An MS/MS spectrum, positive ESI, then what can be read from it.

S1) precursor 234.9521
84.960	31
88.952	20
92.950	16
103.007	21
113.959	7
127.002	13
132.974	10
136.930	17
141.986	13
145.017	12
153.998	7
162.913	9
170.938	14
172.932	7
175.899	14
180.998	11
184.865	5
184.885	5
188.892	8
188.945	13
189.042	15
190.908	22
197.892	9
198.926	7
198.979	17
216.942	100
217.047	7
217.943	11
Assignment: Reads as inorganic or metal-containing ion. Observed at 18.8 min.

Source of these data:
Organism or sample type: Mus musculus
Acquired on: 6545 Q-TOF LC/MS
Preparation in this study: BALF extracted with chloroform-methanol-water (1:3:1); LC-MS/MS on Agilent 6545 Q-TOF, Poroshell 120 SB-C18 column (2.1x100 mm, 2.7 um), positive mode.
Latitude and longitude as deposited: 40.00 N, 83.02 W
Material: bronchoalveolar lavage fluid
Health: healthy
Extract: chloroform-methanol-water (1:3:1)
Treatment: untreated
Title: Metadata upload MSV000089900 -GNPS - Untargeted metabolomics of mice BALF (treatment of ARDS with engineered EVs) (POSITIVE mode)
